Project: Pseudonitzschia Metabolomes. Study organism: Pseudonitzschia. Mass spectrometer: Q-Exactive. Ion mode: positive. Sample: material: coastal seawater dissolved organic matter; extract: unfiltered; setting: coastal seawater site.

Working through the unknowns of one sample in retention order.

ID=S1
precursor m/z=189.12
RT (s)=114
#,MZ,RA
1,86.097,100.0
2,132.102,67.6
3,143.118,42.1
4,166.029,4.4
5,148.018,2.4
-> Not annotated.

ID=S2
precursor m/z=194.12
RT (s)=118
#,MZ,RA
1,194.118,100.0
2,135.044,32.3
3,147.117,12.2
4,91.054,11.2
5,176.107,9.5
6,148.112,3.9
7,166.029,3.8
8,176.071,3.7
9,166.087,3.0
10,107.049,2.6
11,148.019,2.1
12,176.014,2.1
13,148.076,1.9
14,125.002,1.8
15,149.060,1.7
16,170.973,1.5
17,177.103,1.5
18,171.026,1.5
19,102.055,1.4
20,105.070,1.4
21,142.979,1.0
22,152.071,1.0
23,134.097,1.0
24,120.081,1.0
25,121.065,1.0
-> Unassigned.

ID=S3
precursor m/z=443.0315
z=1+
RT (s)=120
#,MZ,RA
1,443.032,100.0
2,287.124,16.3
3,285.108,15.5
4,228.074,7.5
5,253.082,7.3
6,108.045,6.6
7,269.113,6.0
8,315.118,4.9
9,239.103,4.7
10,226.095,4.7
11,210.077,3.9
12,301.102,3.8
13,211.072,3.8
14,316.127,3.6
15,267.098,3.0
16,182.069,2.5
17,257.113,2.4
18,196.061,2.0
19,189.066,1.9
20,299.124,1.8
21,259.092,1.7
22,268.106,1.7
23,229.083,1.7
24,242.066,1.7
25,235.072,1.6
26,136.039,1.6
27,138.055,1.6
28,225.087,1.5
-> Small ions: 138.055 C7H8NO2+, 108.045 C6H6NO+.

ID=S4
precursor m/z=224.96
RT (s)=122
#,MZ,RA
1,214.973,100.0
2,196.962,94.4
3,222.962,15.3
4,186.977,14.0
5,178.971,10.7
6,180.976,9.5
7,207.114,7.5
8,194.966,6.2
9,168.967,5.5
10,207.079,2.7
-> Likely inorganic or metal-containing ion. (p = 0.80)

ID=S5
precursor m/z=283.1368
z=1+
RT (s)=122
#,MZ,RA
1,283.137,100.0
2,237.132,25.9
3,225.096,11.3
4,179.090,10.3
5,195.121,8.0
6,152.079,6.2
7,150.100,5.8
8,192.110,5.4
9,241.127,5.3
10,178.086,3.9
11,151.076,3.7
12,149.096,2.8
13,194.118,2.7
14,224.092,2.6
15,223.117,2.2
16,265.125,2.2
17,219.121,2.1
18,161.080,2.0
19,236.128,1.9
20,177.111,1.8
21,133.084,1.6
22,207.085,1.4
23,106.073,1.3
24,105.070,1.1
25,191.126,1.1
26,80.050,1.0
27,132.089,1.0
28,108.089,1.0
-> Ion formula probably C14H20NO5+. The selected precursor is its M+1 isotope peak.

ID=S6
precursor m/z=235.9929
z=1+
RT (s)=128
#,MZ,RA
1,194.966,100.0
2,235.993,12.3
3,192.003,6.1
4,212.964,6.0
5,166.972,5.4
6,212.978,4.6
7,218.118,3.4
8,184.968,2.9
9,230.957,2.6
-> Likely inorganic or metal-containing ion. (p = 0.80)

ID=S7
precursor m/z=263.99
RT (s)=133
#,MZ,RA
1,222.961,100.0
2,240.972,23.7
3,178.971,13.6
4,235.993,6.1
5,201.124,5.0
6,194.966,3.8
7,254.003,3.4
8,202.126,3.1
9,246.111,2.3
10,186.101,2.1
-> Likely inorganic or metal-containing ion. (p = 0.80)

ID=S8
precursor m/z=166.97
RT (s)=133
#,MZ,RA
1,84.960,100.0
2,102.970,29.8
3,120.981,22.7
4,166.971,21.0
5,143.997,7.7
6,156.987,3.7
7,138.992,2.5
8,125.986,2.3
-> Likely inorganic or metal-containing ion. (p = 0.80)

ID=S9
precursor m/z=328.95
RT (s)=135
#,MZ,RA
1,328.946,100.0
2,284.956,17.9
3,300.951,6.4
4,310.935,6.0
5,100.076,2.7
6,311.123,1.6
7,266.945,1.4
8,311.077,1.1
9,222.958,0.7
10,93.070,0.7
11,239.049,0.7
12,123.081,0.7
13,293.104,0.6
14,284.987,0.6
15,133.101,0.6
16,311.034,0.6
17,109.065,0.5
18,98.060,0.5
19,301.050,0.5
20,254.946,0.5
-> Likely inorganic or metal-containing ion. (p = 0.80)

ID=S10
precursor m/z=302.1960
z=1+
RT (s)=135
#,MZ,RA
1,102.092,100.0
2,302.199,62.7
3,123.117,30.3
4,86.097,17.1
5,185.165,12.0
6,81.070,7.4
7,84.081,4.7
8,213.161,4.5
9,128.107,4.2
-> Small ions: 123.117 C9H15+, 102.092 C5H12NO+, 86.097 C5H12N+, 81.070 C6H9+.

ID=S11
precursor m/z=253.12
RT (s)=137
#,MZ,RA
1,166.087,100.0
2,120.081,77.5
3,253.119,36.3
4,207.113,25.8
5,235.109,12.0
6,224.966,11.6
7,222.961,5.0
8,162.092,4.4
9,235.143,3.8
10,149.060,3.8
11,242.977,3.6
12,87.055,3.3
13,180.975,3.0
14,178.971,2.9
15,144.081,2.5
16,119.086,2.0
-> Small ions: 120.081 C8H10N+.

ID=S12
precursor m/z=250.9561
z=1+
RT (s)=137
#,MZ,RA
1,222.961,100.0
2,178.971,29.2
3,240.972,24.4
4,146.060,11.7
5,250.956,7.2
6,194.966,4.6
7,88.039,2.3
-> Likely inorganic or metal-containing ion. (p = 0.80)

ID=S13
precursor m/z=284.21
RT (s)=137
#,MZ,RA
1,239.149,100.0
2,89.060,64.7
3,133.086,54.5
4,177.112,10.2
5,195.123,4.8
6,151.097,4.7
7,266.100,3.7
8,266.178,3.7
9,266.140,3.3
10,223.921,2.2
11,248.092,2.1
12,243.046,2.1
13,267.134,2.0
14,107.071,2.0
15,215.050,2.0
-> No confident match or formula.

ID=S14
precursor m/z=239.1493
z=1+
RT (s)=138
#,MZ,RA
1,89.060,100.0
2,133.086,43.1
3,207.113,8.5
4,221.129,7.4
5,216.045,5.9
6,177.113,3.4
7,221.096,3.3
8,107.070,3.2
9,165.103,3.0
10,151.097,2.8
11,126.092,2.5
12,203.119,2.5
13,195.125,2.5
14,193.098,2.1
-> Small ions: 133.086 C6H13O3+, 89.060 C4H9O2+. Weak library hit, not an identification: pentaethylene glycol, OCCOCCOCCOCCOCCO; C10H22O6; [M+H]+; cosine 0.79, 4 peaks.

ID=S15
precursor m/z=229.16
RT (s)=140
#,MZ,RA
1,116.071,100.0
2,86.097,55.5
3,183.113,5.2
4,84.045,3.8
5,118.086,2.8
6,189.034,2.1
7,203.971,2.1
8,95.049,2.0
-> No confident match or formula.

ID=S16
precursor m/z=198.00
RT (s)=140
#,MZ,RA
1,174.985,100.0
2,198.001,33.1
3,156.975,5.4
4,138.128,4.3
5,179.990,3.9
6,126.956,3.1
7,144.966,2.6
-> Likely inorganic or metal-containing ion. (p = 0.80)

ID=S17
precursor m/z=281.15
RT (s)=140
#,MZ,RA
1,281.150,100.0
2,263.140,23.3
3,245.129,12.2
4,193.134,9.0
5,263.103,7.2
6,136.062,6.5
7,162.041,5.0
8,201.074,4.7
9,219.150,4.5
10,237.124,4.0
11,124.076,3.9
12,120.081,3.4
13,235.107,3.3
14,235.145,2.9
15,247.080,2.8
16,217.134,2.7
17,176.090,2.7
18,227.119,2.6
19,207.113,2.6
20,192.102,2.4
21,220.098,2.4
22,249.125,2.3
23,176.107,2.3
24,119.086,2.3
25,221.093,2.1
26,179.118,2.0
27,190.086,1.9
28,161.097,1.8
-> Small ions: 124.076 C7H10NO+, 120.081 C8H10N+, 119.086 C9H11+.

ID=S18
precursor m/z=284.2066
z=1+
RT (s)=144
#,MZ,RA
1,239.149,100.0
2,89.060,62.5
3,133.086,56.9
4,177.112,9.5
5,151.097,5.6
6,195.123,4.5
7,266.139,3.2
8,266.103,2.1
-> Unknown.

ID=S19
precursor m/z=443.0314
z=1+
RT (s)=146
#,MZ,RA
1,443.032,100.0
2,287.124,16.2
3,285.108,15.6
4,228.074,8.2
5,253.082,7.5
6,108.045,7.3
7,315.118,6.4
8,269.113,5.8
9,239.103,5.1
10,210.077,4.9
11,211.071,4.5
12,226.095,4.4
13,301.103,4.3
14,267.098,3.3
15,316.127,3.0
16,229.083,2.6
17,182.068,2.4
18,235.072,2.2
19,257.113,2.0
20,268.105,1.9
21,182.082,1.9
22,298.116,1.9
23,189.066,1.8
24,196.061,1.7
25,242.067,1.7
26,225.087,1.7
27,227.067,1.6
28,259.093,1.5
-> Small ions: 108.045 C6H6NO+.
